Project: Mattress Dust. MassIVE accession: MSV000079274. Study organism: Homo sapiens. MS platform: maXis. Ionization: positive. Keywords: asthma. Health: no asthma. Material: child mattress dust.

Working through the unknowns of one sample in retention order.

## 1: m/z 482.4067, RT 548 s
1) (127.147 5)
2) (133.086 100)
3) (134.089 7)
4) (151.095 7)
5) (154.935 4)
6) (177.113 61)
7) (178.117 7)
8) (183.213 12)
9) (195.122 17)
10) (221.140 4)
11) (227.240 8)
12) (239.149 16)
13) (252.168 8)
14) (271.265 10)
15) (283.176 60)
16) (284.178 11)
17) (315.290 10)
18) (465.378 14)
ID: Ion C25H56NO7+, likely [M+NH4]+ of C25H52O7; structure open. Likely class: Organooxygen compounds.
Possible structures for C25H52O7 [M+NH4]+ (probability): 24% CCCCCCCCCCCCCOCCOCCOCCOCCOCCOCCO; 8% CCCCCCCCCCCC(C)OCCOCCOCCOCCOCCOCCO (in silico); 68% other
Peak assignments: 127.147: C9H19+; 151.095: C6H15O4+; 195.122: C8H19O5+; 239.149: C10H23O6+; 283.176: C12H27O7+; 465.378: C25H53O7+ loss of NH3

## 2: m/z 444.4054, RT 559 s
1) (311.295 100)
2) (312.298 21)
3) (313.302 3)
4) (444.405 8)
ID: Ion formula probably C26H54NO4+.
Possible structures for C26H54NO4 [M]+ (probability): 11% CCCCCCCCCCCCCCCCCC(=O)OCC[N+](C)(C)CCOCCO (in silico); 89% other
Peak assignments: 311.295: C20H39O2+; 444.405: precursor

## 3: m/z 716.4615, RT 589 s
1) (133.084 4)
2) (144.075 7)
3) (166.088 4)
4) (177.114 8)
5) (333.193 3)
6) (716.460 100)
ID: Ion formula probably C34H70NO12S+. This scan alone may not settle the call.
